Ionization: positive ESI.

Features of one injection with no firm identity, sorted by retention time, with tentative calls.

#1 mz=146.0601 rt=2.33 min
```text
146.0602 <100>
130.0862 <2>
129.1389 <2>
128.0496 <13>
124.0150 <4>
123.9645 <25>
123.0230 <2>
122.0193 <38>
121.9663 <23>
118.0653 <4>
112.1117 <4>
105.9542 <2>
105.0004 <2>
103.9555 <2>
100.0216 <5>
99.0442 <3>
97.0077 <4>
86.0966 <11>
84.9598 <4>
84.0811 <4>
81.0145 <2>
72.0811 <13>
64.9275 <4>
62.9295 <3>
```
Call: Ion formula probably C9H8NO+.

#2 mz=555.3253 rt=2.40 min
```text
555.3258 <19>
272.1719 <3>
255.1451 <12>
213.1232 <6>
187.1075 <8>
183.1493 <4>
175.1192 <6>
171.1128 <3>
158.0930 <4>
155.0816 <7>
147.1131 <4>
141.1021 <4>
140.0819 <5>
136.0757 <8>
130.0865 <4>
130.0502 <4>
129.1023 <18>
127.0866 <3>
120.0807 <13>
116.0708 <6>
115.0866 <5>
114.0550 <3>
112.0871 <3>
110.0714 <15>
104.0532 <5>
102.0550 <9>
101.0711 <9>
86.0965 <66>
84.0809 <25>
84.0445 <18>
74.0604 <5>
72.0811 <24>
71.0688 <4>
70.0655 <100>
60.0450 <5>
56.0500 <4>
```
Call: Fragments with one fitting formula: 155.0816 C7H11N2O2+, 136.0757 C8H10NO+, 129.1023 C6H13N2O+, 120.0807 C8H10N+, 116.0708 C5H10NO2+, 115.0866 C5H11N2O+, 110.0714 C5H8N3+, 102.0550 C4H8NO2+, 101.0711 C4H9N2O+, 86.0965 C5H12N+, 84.0809 C5H10N+, 84.0445 C4H6NO+, 74.0604 C3H8NO+, 72.0811 C4H10N+, 70.0655 C4H8N+. No formula scored well. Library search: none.

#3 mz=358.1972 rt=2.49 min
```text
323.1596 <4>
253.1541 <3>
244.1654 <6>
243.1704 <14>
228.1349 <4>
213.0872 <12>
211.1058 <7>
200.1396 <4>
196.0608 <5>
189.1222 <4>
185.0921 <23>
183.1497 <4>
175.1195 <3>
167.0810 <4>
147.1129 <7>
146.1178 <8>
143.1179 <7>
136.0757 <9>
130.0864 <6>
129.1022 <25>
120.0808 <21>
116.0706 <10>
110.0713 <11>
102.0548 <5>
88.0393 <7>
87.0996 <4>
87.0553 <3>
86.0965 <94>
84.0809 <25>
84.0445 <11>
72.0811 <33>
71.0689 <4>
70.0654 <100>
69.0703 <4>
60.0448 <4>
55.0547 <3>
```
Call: Likely formula C16H27N3O6 ([M+H]+, ion C16H28N3O6+).
Annotated peaks: 244.1654 C11H22N3O3+ | 243.1704 C12H23N2O3+ | 213.0872 C9H13N2O4+ | 200.1396 C9H18N3O2+ | 196.0608 C9H10NO4+ | 185.0921 C8H13N2O3+ | 147.1129 C6H15N2O2+ | 146.1178 C7H16NO2+ | 143.1179 C7H15N2O+ | 136.0757 C8H10NO+ | 130.0864 C6H12NO2+ | 129.1022 C6H13N2O+ | 120.0808 C8H10N+ | 116.0706 C5H10NO2+ | 110.0713 C5H8N3+ | 102.0548 C4H8NO2+ | 88.0393 C3H6NO2+ | 86.0965 C5H12N+ | 84.0809 C5H10N+ | 84.0445 C4H6NO+ | 72.0811 C4H10N+ | 70.0654 C4H8N+

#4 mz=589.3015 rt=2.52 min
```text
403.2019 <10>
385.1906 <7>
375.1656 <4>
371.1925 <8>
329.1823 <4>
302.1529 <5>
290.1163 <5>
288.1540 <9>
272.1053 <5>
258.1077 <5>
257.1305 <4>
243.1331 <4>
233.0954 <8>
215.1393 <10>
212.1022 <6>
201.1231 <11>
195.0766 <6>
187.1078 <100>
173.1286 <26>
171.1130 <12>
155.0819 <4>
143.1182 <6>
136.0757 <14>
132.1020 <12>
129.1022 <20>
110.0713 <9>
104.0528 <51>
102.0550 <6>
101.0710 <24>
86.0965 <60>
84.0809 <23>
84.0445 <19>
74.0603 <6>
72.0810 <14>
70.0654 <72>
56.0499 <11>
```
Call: Ion formula probably C33H41N4O6+. A better scan would help confirm this.
Annotated peaks: 403.2019 C25H27N2O3+ | 385.1906 C25H25N2O2+ | 375.1656 C18H23N4O5+ | 371.1925 C16H27N4O6+ | 329.1823 C14H25N4O5+ | 258.1077 C10H16N3O5+ | 243.1331 C11H19N2O4+ | 233.0954 C17H13O+ | 215.1393 C10H19N2O3+ | 212.1022 C9H14N3O3+ | 201.1231 C9H17N2O3+ | 195.0766 C9H11N2O3+ | 187.1078 C8H15N2O3+ | 173.1286 C8H17N2O2+ | 171.1130 C8H15N2O2+ | 155.0819 C7H11N2O2+ | 143.1182 C7H15N2O+ | 136.0757 C8H10NO+ | 132.1020 C6H14NO2+ | 129.1022 C6H13N2O+ | 110.0713 C5H8N3+ | 102.0550 C4H8NO2+ | 101.0710 C4H9N2O+ | 86.0965 C5H12N+ | 84.0809 C5H10N+ | 84.0445 C4H6NO+ | 74.0603 C3H8NO+ | 72.0810 C4H10N+ | 70.0654 C4H8N+ | 56.0499 C3H6N+

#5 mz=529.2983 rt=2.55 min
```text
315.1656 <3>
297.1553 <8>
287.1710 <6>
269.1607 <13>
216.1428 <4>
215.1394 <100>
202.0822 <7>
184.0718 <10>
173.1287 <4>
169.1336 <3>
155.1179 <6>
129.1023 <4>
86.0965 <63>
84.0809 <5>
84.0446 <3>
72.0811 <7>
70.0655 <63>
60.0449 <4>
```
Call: Fragments with one fitting formula: 155.1179 C8H15N2O+, 86.0965 C5H12N+, 72.0811 C4H10N+, 70.0655 C4H8N+. Ranked ion formulas (unconfirmed): C23H41N6O8+, score 0.17. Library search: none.

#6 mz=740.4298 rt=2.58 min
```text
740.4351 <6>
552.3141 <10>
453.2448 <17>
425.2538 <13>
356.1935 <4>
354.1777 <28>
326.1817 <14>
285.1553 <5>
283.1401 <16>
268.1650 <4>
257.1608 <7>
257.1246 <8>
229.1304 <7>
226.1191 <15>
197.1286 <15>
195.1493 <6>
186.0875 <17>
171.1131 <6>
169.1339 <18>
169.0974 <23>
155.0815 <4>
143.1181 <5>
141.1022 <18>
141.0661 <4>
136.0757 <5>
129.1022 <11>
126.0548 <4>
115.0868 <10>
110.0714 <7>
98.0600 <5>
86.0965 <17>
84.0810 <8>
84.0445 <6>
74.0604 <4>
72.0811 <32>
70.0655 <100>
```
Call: Fragments with one fitting formula: 171.1131 C8H15N2O2+, 169.1339 C9H17N2O+, 169.0974 C8H13N2O2+, 141.1022 C7H13N2O+, 129.1022 C6H13N2O+, 115.0868 C5H11N2O+, 110.0714 C5H8N3+, 98.0600 C5H8NO+, 86.0965 C5H12N+, 84.0810 C5H10N+, 84.0445 C4H6NO+, 72.0811 C4H10N+, 70.0655 C4H8N+. No formula scored well. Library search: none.

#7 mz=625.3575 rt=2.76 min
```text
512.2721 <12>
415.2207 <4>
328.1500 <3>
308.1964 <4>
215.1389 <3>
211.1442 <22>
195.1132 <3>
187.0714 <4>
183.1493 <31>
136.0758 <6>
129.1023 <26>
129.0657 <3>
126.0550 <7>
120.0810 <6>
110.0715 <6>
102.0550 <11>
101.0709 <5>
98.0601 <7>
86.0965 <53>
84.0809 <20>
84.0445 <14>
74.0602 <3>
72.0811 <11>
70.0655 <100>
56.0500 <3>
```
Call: Likely formula C29H48N6O9 ([M+H]+, ion C29H49N6O9+). Class: Polypeptides.
Annotated peaks: 512.2721 C23H38N5O8+ | 308.1964 C16H26N3O3+ | 211.1442 C11H19N2O2+ | 187.0714 C7H11N2O4+ | 183.1493 C10H19N2O+ | 136.0758 C8H10NO+ | 129.1023 C6H13N2O+ | 126.0550 C6H8NO2+ | 120.0810 C8H10N+ | 110.0715 C5H8N3+ | 102.0550 C4H8NO2+ | 101.0709 C4H9N2O+ | 98.0601 C5H8NO+ | 86.0965 C5H12N+ | 84.0809 C5H10N+ | 84.0445 C4H6NO+ | 72.0811 C4H10N+ | 70.0655 C4H8N+

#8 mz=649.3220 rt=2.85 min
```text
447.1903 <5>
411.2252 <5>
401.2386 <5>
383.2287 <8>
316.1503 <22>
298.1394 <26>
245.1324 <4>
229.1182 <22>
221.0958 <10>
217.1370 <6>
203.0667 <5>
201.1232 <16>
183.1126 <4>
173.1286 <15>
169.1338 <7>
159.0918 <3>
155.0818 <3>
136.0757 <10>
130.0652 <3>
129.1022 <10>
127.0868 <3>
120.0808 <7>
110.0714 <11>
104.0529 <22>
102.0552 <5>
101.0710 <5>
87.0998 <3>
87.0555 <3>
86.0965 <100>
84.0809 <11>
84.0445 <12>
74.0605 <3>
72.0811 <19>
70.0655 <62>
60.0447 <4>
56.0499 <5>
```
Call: Likely formula C27H48N6O10S ([M+H]+, ion C27H49N6O10S+). A better scan would help confirm this.
Annotated peaks: 447.1903 C18H31N4O7S+ | 411.2252 C19H31N4O6+ | 316.1503 C13H22N3O6+ | 298.1394 C13H20N3O5+ | 229.1182 C10H17N2O4+ | 217.1370 C10H21N2OS+ | 203.0667 C7H11N2O5+ | 201.1232 C9H17N2O3+ | 183.1126 C9H15N2O2+ | 173.1286 C8H17N2O2+ | 169.1338 C9H17N2O+ | 136.0757 C8H10NO+ | 129.1022 C6H13N2O+ | 120.0808 C8H10N+ | 110.0714 C5H8N3+ | 104.0529 C4H10NS+ | 102.0552 C4H8NO2+ | 101.0710 C4H9N2O+ | 86.0965 C5H12N+ | 84.0809 C5H10N+ | 84.0445 C4H6NO+ | 72.0811 C4H10N+ | 70.0655 C4H8N+ | 60.0447 C2H6NO+ | 56.0499 C3H6N+

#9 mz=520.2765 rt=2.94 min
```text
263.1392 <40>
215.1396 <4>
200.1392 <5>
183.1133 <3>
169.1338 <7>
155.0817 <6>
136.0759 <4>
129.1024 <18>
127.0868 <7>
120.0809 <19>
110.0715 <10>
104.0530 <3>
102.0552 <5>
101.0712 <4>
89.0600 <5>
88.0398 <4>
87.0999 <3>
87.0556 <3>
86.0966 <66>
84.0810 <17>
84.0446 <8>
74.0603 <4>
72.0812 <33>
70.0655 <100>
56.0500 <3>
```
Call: Ion formula probably C25H38N5O7+. The call may need more than this one scan.
Annotated peaks: 263.1392 C14H19N2O3+ | 215.1396 C10H19N2O3+ | 200.1392 C9H18N3O2+ | 169.1338 C9H17N2O+ | 155.0817 C7H11N2O2+ | 136.0759 C8H10NO+ | 129.1024 C6H13N2O+ | 127.0868 C6H11N2O+ | 120.0809 C8H10N+ | 110.0715 C5H8N3+ | 102.0552 C4H8NO2+ | 86.0966 C5H12N+ | 84.0810 C5H10N+ | 84.0446 C4H6NO+ | 72.0812 C4H10N+ | 70.0655 C4H8N+

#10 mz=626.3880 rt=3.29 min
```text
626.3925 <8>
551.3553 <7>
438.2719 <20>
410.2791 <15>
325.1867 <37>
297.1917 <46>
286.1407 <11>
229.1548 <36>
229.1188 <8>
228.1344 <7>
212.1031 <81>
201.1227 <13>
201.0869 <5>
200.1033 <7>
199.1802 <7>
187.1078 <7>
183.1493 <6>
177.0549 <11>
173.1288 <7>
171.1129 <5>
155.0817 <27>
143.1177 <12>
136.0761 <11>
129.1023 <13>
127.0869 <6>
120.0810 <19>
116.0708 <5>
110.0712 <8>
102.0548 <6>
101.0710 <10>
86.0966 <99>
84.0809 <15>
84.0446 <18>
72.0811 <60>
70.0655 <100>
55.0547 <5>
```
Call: Tentatively CCC(C)C(NC(=O)CNC(=O)C(CC(C)C)NC(=O)C1CCCN1)C(=O)NC(C(=O)NCC(=O)NCC(=O)O)C(C)CC or a related isomer (C29H51N7O8, [M+H]+). Class: Polypeptides.
Annotated peaks: 626.3925 C29H52N7O8+ (precursor) | 551.3553 C27H47N6O6+ | 438.2719 C21H36N5O5+ | 410.2791 C22H38N2O5+• | 229.1548 C11H21N2O3+ | 228.1344 C10H18N3O3+ | 212.1031 C9H14N3O3+ | 201.1227 C9H17N2O3+ | 201.0869 C8H13N2O4+ | 200.1033 C8H14N3O3+ | 199.1802 C11H23N2O+ | 187.1078 C8H15N2O3+ | 183.1493 C10H19N2O+ | 177.0549 C10H9O3+ | 173.1288 C8H17N2O2+ | 171.1129 C8H15N2O2+ | 155.0817 C7H11N2O2+ | 143.1177 C7H15N2O+ | 136.0761 C8H10NO+ | 129.1023 C6H13N2O+ | 127.0869 C6H11N2O+ | 120.0810 C8H10N+ | 116.0708 C5H10NO2+ | 110.0712 C5H8N3+ | 102.0548 C4H8NO2+ | 101.0710 C4H9N2O+ | 86.0966 C5H12N+ | 84.0809 C5H10N+ | 84.0446 C4H6NO+ | 72.0811 C4H10N+ | 70.0655 C4H8N+ | 55.0547 C4H7+

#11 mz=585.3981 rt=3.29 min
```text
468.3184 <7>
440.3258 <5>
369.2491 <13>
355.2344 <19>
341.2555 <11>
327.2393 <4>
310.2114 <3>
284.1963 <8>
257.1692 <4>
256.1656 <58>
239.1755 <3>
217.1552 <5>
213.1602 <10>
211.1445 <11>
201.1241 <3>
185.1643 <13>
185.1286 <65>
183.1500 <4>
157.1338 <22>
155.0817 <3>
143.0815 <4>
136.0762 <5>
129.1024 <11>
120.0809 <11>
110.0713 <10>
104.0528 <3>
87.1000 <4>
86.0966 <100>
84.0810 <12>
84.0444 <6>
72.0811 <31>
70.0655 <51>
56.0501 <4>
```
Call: Fragments with one fitting formula: 157.1338 C8H17N2O+, 129.1024 C6H13N2O+, 120.0809 C8H10N+, 110.0713 C5H8N3+, 86.0966 C5H12N+, 84.0810 C5H10N+, 84.0444 C4H6NO+, 72.0811 C4H10N+, 70.0655 C4H8N+. Ranked ion formulas (unconfirmed): C28H53N6O7+, score 0.10. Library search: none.

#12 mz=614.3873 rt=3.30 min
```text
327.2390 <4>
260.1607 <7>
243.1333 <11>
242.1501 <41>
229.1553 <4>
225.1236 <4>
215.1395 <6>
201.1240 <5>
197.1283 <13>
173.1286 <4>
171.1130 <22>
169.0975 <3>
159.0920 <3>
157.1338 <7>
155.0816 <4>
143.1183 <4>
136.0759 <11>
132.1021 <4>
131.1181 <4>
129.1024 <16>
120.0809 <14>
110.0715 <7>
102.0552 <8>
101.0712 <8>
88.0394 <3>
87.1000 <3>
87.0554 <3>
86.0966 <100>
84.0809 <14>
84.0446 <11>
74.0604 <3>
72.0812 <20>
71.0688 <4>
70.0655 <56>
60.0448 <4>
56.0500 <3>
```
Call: Fragments with one fitting formula: 171.1130 C8H15N2O2+, 157.1338 C8H17N2O+, 136.0759 C8H10NO+, 129.1024 C6H13N2O+, 120.0809 C8H10N+, 110.0715 C5H8N3+, 102.0552 C4H8NO2+, 101.0712 C4H9N2O+, 86.0966 C5H12N+, 84.0809 C5H10N+, 84.0446 C4H6NO+, 72.0812 C4H10N+, 70.0655 C4H8N+. No formula scored well. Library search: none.

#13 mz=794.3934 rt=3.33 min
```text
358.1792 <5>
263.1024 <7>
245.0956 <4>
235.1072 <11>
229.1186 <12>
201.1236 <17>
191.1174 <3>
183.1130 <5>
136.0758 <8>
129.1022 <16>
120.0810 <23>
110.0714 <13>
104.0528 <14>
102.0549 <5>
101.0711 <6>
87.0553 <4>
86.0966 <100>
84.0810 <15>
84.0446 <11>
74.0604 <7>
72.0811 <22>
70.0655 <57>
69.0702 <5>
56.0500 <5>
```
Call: Fragments with one fitting formula: 136.0758 C8H10NO+, 129.1022 C6H13N2O+, 120.0810 C8H10N+, 110.0714 C5H8N3+, 101.0711 C4H9N2O+, 86.0966 C5H12N+, 84.0810 C5H10N+, 84.0446 C4H6NO+, 74.0604 C3H8NO+, 72.0811 C4H10N+, 70.0655 C4H8N+. No formula scored well. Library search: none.

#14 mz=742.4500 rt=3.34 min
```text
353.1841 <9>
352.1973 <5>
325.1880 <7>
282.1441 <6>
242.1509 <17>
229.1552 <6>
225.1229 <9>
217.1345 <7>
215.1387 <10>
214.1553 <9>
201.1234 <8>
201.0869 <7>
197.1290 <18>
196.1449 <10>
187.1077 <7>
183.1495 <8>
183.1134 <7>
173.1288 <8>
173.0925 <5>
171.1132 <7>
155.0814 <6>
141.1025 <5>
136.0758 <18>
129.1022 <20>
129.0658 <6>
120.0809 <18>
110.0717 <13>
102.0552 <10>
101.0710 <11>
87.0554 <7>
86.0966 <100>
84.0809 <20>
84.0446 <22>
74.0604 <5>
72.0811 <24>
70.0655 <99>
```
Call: Fragments with one fitting formula: 173.1288 C8H17N2O2+, 171.1132 C8H15N2O2+, 141.1025 C7H13N2O+, 136.0758 C8H10NO+, 129.1022 C6H13N2O+, 129.0658 C5H9N2O2+, 120.0809 C8H10N+, 102.0552 C4H8NO2+, 101.0710 C4H9N2O+, 87.0554 C3H7N2O+, 86.0966 C5H12N+, 84.0809 C5H10N+, 84.0446 C4H6NO+, 72.0811 C4H10N+, 70.0655 C4H8N+. No formula scored well. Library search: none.

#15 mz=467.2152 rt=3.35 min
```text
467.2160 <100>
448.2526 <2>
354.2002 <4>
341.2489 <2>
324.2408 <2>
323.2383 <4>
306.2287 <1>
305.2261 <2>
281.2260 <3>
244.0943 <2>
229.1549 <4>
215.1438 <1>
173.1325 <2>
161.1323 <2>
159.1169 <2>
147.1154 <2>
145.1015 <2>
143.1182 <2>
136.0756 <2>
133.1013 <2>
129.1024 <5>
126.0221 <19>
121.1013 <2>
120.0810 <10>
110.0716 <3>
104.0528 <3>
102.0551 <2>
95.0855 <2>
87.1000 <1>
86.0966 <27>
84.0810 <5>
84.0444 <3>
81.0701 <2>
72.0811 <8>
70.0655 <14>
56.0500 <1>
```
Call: Tentatively JBIR-94, COc1cc(CCC(=O)NCCCCNC(=O)CCc2ccc(O)c(OC)c2)ccc1O (C24H32N2O6, [M+Na]+). This ion alone may not settle the call.
Annotated peaks: 467.2160 C24H32N2NaO6+ (precursor) | 323.2383 C23H31O+ | 305.2261 C23H29+ | 281.2260 C21H29+ | 244.0943 C12H15NNaO3+ | 229.1549 C11H21N2O3+ | 215.1438 C15H19O+ | 173.1325 C13H17+ | 161.1323 C12H17+ | 159.1169 C12H15+ | 145.1015 C11H13+ | 143.1182 C7H15N2O+ | 136.0756 C8H10NO+ | 133.1013 C10H13+ | 129.1024 C6H13N2O+ | 121.1013 C9H13+ | 120.0810 C8H10N+ | 102.0551 C4H8NO2+ | 95.0855 C7H11+ | 86.0966 C5H12N+ | 84.0810 C5H10N+ | 84.0444 C4H6NO+ | 81.0701 C6H9+ | 72.0811 C4H10N+ | 70.0655 C4H8N+ | 56.0500 C3H6N+

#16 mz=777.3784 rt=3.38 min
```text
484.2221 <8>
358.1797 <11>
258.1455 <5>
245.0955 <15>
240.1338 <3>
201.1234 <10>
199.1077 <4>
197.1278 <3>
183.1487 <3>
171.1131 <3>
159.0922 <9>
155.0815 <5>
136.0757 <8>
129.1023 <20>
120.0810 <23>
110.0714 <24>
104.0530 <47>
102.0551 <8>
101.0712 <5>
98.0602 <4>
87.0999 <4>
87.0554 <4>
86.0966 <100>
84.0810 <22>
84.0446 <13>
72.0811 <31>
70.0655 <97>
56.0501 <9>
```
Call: Likely formula C32H56N8O12S ([M+H]+, ion C32H57N8O12S+).
Annotated peaks: 201.1234 C9H17N2O3+ | 159.0922 C10H11N2+ | 155.0815 C7H11N2O2+ | 136.0757 C8H10NO+ | 129.1023 C6H13N2O+ | 120.0810 C8H10N+ | 110.0714 C5H8N3+ | 104.0530 C4H10NS+ | 102.0551 C4H8NO2+ | 101.0712 C4H9N2O+ | 86.0966 C5H12N+ | 84.0810 C5H10N+ | 84.0446 C4H6NO+ | 72.0811 C4H10N+ | 70.0655 C4H8N+ | 56.0501 C3H6N+
